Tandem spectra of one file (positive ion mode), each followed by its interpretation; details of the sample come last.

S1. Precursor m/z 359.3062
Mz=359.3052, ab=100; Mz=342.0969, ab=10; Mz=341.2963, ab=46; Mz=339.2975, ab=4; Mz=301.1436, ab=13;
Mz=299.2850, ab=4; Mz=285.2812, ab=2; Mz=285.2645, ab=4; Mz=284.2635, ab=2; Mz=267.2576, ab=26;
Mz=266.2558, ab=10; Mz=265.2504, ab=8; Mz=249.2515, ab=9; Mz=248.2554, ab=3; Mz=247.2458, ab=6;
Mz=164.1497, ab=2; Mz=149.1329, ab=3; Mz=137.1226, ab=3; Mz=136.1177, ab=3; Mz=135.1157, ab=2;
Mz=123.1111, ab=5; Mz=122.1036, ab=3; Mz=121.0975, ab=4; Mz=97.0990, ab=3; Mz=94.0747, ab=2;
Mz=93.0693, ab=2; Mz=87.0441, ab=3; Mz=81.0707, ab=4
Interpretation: Precursor loses H2O to 341.2963. Fragments with one fitting formula: 149.1329 C11H17+, 87.0441 C4H7O2+, 81.0707 C6H9+. No formula scored well. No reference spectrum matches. RT = 166 s

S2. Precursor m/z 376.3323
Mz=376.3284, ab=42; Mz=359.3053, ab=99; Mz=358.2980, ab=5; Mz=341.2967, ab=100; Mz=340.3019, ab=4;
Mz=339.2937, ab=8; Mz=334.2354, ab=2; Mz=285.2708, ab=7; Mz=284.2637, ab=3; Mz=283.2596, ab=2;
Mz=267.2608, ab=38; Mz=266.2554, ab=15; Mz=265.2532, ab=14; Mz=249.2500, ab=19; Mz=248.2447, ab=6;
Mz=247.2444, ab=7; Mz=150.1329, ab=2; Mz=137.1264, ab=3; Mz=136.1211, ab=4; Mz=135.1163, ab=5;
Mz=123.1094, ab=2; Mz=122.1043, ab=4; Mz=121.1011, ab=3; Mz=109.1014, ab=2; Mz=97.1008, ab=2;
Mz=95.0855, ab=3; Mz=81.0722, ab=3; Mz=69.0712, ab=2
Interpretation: Precursor loses NH3 to 359.3053. Fragments with one fitting formula: 135.1163 C10H15+. No formula scored well. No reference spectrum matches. RT = 166 s

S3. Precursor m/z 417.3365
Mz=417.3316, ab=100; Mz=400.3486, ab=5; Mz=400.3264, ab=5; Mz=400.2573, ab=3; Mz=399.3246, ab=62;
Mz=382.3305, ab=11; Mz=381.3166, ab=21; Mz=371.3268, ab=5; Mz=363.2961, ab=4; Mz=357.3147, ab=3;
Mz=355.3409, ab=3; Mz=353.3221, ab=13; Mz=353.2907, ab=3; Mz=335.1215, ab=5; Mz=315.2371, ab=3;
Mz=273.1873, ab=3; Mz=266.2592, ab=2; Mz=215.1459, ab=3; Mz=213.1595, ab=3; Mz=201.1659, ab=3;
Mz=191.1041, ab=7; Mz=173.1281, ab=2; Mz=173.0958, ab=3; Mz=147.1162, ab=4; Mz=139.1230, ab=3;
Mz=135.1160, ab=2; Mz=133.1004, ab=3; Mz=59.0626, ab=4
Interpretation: Precursor loses H2O to 399.3246, 2 H2O to 381.3166. Candidate ion formulas, none certain: C27H45O3+ (score 0.95, explains 46%). Assuming C27H45O3+: peaks explained: 399.3246 C27H43O2+, 381.3166 C27H41O+, 357.3147 C25H41O+, 353.3221 C26H41+, 173.0958 C12H13O+, 147.1162 C11H15+, 133.1004 C10H13+. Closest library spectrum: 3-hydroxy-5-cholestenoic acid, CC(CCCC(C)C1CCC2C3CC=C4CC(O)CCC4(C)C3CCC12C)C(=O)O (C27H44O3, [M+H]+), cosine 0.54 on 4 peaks; too weak to name it. RT = 177 s

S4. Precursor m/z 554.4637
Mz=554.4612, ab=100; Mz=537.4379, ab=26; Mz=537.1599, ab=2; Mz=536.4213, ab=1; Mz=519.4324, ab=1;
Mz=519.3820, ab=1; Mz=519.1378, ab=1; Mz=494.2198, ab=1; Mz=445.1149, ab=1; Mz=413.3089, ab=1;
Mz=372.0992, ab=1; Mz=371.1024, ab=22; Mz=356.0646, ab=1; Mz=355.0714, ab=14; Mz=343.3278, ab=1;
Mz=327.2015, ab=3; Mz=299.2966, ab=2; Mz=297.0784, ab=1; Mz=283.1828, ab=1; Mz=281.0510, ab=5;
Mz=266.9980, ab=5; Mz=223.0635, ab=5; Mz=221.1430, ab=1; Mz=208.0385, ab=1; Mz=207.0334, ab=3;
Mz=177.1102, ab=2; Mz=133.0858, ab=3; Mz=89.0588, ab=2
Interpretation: Precursor loses NH3 to 537.4379. Fragments with one fitting formula: 89.0588 C4H9O2+. No formula scored well. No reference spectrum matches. RT = 177 s

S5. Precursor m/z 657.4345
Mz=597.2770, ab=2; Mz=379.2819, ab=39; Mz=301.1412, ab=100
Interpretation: Candidate ion formulas, none certain: C37H62NaO8+ (score 0.20, explains 54%). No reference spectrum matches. RT = 178 s

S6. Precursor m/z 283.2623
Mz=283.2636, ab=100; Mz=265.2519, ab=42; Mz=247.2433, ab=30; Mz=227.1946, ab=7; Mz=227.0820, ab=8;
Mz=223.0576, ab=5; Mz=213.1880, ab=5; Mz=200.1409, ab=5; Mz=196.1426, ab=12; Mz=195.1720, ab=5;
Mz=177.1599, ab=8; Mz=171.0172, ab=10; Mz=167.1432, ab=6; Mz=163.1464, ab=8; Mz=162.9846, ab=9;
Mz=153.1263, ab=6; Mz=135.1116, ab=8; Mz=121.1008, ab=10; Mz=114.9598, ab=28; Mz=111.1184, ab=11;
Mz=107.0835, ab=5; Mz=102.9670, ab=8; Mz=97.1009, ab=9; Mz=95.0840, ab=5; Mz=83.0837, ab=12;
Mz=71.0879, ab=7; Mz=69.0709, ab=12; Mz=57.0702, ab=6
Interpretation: Ion formula C18H35O2+; adduct and structure open. RT = 181 s

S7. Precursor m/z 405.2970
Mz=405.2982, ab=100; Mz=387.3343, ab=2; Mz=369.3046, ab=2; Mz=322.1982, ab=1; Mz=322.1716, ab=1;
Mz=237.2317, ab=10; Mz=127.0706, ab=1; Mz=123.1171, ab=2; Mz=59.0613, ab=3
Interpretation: Best ion formula, uncertain: C23H42NaO4+. This ion alone may not settle the call. RT = 184 s

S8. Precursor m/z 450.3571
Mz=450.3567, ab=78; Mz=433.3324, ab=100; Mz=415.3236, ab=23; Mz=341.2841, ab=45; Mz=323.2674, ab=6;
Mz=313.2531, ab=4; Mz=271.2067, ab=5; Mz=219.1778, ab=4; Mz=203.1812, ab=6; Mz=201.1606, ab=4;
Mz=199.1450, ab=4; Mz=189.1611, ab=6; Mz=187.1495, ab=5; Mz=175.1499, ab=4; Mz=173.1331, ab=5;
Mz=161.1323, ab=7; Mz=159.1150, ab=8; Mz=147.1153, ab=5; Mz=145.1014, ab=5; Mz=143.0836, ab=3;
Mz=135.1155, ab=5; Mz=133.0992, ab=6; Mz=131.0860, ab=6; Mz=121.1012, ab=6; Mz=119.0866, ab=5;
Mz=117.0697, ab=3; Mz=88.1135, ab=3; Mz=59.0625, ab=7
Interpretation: Best ion formula, uncertain: C27H48NO4+. This ion alone may not settle the call. RT = 184 s.
Fragment ions: 121.1012: C9H13+; 131.0860: C10H11+; 145.1014: C11H13+; 161.1323: C12H17+; 173.1331: C13H17+; 341.2841: C24H37O+; 433.3324: C27H45O4+ loss of NH3; 450.3567: C27H48NO4+ (precursor)

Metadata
Organism or sample type: Mus musculus
Method: QTOF positive mode
Treatment: adipocyte conditioned medium, palmitate + oleate
Material: macrophages
Genotype: wild type
Project: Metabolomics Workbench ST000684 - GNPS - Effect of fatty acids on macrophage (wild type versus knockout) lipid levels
